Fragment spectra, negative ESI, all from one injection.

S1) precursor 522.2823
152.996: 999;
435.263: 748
Likely the lipid LPS 18:1 (C24H46NO9P, [M-H]-). This scan alone may not settle the call. Observed at 3.7 min. CE 30.
Fragment ions: 152.996: C3H6O5P-

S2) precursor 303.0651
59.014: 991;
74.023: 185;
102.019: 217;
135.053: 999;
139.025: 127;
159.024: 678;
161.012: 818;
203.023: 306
Small ions: 102.019 C3H4NO3-, 59.014 C2H3O2-. Ranked ion formulas (unconfirmed): C11H15N2O6S-, score 0.40. The spectrum may be mixed. Observed at 3.8 min. CE 30.

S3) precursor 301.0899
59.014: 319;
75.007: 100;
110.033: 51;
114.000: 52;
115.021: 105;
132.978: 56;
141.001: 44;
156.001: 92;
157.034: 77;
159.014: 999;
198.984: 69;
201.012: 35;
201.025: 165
Best ion formula, uncertain: C13H17O8-. This scan alone may not settle the call. The spectrum may be mixed. Observed at 3.7 min. CE 30.
Fragment ions: 59.014: C2H3O2-; 132.978: C3HO6- (C10H16O2 lost); 157.034: C3H9O7- (C10H8O lost); 159.014: C2H7O8- (C11H10 lost)

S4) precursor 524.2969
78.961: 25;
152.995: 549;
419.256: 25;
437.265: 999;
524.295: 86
Likely the lipid LPS 18:0 (C24H48NO9P, [M-H]-). Observed at 3.8 min. CE 30.
Fragment ions: 152.995: C3H6O5P-; 437.265: C21H42O7P- (C3H5NO2 lost); 524.295: precursor

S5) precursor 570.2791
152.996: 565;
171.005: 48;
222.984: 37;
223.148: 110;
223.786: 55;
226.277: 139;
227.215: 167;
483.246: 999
Ion formula C28H45NO9P-; adduct and structure open. This scan alone may not settle the call. Observed at 3.7 min. CE 30.

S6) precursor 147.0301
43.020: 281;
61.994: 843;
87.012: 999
Best ion formula, uncertain: C5H7O5-. Much of the strong signal is not assigned to this ion. Observed at 3.8 min. CE 30.

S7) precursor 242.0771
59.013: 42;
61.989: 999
Best ion formula, uncertain: C9H12N3O5-. Observed at 3.8 min. CE 30.
Fragment ions: 59.013: C2H3O2- (C7H9N3O3 lost)

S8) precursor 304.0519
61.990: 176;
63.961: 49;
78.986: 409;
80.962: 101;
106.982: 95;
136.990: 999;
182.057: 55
Ranked ion formulas (unconfirmed): C11H15ClN3O3S-, score 0.15. Observed at 3.8 min. CE 30.

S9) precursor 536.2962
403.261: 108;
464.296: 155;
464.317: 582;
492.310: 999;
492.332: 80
Precursor loses CO2 to 492.310. Ranked ion formulas (unconfirmed): C27H42N3O8-, score 0.19. Observed at 3.7 min. CE 30.

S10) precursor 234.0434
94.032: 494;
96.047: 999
Ion formula C8H12NO5S-; adduct and structure open. This scan alone may not settle the call. Observed at 3.8 min. CE 30.

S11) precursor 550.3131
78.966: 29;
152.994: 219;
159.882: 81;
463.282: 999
Likely the lipid LPS 20:1 (C26H50NO9P, [M-H]-). Observed at 3.8 min. CE 30.
Fragment ions: 463.282: C23H44O7P- (C3H5NO2 lost)

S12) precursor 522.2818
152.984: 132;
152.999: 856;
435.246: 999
Best ion formula, uncertain: C24H45NO9P-. Observed at 3.7 min. CE 30.

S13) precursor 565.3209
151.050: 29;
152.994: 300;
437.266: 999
Best ion formula, uncertain: C27H49O12-. This ion alone may not settle the call. Much of the strong signal is not assigned to this ion. Observed at 3.7 min. CE 30.

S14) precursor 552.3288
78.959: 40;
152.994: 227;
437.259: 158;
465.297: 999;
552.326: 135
Likely the lipid LPS 20:0 (C26H52NO9P, [M-H]-). This scan alone may not settle the call. Observed at 3.8 min. CE 30.
Fragment ions: 78.959: O3P-; 465.297: C23H46O7P- (C3H5NO2 lost); 552.326: precursor

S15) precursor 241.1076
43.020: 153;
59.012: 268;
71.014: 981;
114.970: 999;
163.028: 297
Best ion formula, uncertain: C12H17O5-. Much of the strong signal is not assigned to this ion. The spectrum may be mixed. Observed at 3.7 min. CE 30.

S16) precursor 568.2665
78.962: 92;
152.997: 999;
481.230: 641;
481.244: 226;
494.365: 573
Likely the lipid LPS 22:6 (C28H44NO9P, [M-H]-). Observed at 3.8 min. CE 30.

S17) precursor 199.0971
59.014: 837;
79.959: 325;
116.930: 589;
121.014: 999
Best ion formula, uncertain: C10H15O4-. Much of the strong signal is not assigned to this ion. The spectrum may be mixed. Observed at 3.8 min. CE 30.

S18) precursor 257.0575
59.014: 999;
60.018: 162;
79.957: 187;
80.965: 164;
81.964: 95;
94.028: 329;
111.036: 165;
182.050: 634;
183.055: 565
Small ions: 59.014 C2H3O2-. Ranked ion formulas (unconfirmed): C10H13N2O4S-, score 0.27; C13H9N2O4-, score 0.27. The spectrum may be mixed. Observed at 3.8 min. CE 30.

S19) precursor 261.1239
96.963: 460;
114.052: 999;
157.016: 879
Best ion formula, uncertain: C14H17N2O3-. This scan alone may not settle the call. Much of the strong signal is not assigned to this ion. Observed at 3.7 min. CE 30.

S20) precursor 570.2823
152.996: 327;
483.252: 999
Likely the lipid LPS 22:5 (C28H46NO9P, [M-H]-). Observed at 3.8 min. CE 30.
Fragment ions: 152.996: C3H6O5P-; 483.252: C25H40O7P- (C3H5NO2 lost)

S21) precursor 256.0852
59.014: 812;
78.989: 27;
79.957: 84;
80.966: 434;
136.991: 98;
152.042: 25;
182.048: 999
Ranked ion formulas (unconfirmed): C8H18NO6S-, score 0.65. Top candidate: [M-H]- of C8H19NO6S. Under C8H18NO6S-: fragments: 182.048 C5H12NO4S-, 136.991 C3H5O4S-, 80.966 HO3S-, 59.014 C2H3O2-. Observed at 3.8 min. CE 30.

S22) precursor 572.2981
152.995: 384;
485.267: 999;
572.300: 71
A weak lead: LPS 22:4, C28H48NO9P, [M-H]-. Observed at 3.8 min. CE 30.
Fragment ions: 152.995: C3H6O5P-; 485.267: C25H42O7P- (C3H5NO2 lost); 572.300: precursor

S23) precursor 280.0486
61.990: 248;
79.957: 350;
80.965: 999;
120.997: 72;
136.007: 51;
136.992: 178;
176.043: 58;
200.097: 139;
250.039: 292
Precursor loses CH2O to 250.039. Ranked ion formulas (unconfirmed): C9H14NO7S-, score 0.88. Under C9H14NO7S-: main product ions: 250.039 C8H12NO6S-, 136.992 C3H5O4S-, 136.007 C3H6NO3S-, 120.997 C3H5O3S-, 80.965 HO3S-. Observed at 3.7 min. CE 30.

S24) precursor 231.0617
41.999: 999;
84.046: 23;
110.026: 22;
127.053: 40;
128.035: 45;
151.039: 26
Ion C8H11N2O6-, likely [M-H]- of C8H12N2O6; structure open. This scan alone may not settle the call. Observed at 3.8 min. CE 30.
Fragment ions: 41.999: CNO- (C7H11NO5 lost); 128.035: C5H6NO3- (C3H5NO3 lost)

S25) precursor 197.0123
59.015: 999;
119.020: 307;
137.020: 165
Best ion formula, uncertain: C5H9O6S-. This ion alone may not settle the call. Observed at 3.8 min. CE 30.
Fragment ions: 59.015: C2H3O2- (C3H6O4S lost)

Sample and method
MS platform: ABI Sciex 6600 TripleTOF
Run details: method: HILIC, negative mode; run type: pooled QC; material: Holobiont; chromatography: HILIC; ACQUITY UPLC BEH Amide (100 x 2.1mm,1.7um); sample source: holobiont
Study: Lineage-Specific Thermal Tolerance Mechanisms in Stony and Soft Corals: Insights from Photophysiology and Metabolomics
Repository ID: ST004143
